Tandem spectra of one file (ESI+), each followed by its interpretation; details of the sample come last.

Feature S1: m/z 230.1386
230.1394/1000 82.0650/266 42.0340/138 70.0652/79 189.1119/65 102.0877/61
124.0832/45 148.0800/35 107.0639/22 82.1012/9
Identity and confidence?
Ion formula probably C11H20NO4+.
Peak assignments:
42.0340 = C2H4N+
70.0652 = C4H8N+
82.0650 = C5H8N+
189.1119 = C9H17O4+
230.1394 = C11H20NO4+ precursor

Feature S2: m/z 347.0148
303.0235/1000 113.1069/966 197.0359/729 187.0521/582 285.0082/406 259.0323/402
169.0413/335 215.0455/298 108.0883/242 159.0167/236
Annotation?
Neutral losses: CO2 to 303.0235. Fragments with one fitting formula: 113.1069 C6H13N2+.

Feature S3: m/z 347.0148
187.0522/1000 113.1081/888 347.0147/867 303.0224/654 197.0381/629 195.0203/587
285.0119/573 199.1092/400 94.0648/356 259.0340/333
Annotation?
Fragments with one fitting formula: 113.1081 C6H13N2+.

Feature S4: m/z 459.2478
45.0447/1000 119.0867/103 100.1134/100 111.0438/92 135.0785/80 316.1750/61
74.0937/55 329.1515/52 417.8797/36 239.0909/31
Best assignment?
Fragments with one fitting formula: 100.1134 C6H14N+. Formula candidates: C25H35N2O6+ (score 0.32, explains 77%).

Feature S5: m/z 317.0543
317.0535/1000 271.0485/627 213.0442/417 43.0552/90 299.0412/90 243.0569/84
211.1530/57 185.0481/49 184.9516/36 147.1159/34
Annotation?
Neutral losses: CH2O2 to 271.0485, C2H2O3 to 243.0569. Formula candidates: C10H13N4O6S+ (score 0.52, explains 79%); C12H14ClN2O6+ (score 0.08, explains 76%). The first would be C10H12N4O6S as [M+H]+. Under C10H13N4O6S+: peaks explained: 299.0412 C10H11N4O5S+, 271.0485 C9H11N4O4S+, 43.0552 C3H7+.

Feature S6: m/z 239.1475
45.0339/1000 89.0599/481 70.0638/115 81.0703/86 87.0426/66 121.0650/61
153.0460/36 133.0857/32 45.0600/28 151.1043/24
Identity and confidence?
Fragments with one fitting formula: 89.0599 C4H9O2+, 81.0703 C6H9+, 70.0638 C4H8N+, 45.0339 C2H5O+. Formula candidates: C11H19N4O2+ (score 0.12, explains 77%).

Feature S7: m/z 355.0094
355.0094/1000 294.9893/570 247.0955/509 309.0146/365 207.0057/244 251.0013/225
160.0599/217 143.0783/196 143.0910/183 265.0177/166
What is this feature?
Neutral losses: C2H4O2 to 294.9893.

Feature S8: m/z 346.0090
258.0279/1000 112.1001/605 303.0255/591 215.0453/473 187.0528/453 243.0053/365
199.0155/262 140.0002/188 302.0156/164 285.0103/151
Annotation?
No confident match or formula.

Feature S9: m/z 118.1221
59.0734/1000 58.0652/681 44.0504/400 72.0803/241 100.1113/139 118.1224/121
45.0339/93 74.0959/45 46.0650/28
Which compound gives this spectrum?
[M+H]+ of C6H15NO, probably N,N-Diethylethanolamine, CCN(CC)CCO. Likely class: Organonitrogen compounds.
Possible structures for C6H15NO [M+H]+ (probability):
N,N-Diethylethanolamine, CCN(CC)CCO (80%)
not listed (20%)
Peak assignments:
44.0504 = C2H6N+
45.0339 = C2H5O+
58.0652 = C3H8N+
72.0803 = C4H10N+
74.0959 = C4H12N+
100.1113 = C6H14N+
118.1224 = C6H16NO+ precursor

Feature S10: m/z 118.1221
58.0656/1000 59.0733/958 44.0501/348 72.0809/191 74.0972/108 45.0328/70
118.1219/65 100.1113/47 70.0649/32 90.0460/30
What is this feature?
[M+H]+ of C6H15NO, probably N,N-Diethylethanolamine, CCN(CC)CCO.
Possible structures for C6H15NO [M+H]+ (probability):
N,N-Diethylethanolamine, CCN(CC)CCO (80%)
not listed (20%)
Peak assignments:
44.0501 = C2H6N+
45.0328 = C2H5O+
58.0656 = C3H8N+
72.0809 = C4H10N+
74.0972 = C4H12N+
100.1113 = C6H14N+
118.1219 = C6H16NO+ precursor

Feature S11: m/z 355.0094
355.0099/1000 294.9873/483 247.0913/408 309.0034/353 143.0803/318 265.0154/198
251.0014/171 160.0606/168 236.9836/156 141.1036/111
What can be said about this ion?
Neutral losses: CH2O2 to 309.0034, C2H4O2 to 294.9873. Fragments with one fitting formula: 141.1036 C7H13N2O+.

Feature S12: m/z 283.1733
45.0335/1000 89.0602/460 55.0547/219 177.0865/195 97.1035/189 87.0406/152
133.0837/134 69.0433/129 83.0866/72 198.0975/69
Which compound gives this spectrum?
Fragments with one fitting formula: 89.0602 C4H9O2+, 83.0866 C6H11+, 69.0433 C3H5N2+, 55.0547 C4H7+, 45.0335 C2H5O+. Formula candidates: C12H27O7+ (score 0.36, explains 41%).

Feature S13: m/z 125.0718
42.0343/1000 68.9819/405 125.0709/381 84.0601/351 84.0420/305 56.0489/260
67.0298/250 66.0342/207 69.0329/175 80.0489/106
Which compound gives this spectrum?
Ion formula probably C6H9N2O+. This spectrum alone may not be enough to confirm it.
Peak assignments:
42.0343 = C2H4N+
56.0489 = C3H6N+
66.0342 = C4H4N+
67.0298 = C3H3N2+
69.0329 = C4H5O+
80.0489 = C5H6N+
125.0709 = C6H9N2O+ precursor

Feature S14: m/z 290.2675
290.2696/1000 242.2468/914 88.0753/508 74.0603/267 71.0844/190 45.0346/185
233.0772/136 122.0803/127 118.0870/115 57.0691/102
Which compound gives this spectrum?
[M+H]+ of C16H35NO3; a weak lead is N,N-bis(2-hydroxyethyl)dodecan-1-amine oxide, CCCCCCCCCCCC[N+]([O-])(CCO)CCO or something close to it.
Possible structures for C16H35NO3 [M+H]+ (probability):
N,N-bis(2-hydroxyethyl)dodecan-1-amine oxide, CCCCCCCCCCCC[N+]([O-])(CCO)CCO (52%)
not listed (48%)
Peak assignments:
45.0346 = C2H5O+
57.0691 = C4H9+
71.0844 = C5H11+
74.0603 = C3H8NO+
88.0753 = C4H10NO+
118.0870 = C5H12NO2+
122.0803 = C4H12NO3+
242.2468 = C15H32NO+
290.2696 = C16H36NO3+ precursor

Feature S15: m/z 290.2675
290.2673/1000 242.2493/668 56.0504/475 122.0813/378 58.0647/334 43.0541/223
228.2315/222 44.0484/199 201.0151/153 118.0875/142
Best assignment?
Ion formula probably C16H36NO3+.
Peak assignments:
43.0541 = C3H7+
44.0484 = C2H6N+
56.0504 = C3H6N+
58.0647 = C3H8N+
118.0875 = C5H12NO2+
122.0813 = C4H12NO3+
228.2315 = C14H30NO+
242.2493 = C15H32NO+
290.2673 = C16H36NO3+ precursor

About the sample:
Organism: Homo sapiens
MS platform: 6545 Q-TOF LC/MS
Title: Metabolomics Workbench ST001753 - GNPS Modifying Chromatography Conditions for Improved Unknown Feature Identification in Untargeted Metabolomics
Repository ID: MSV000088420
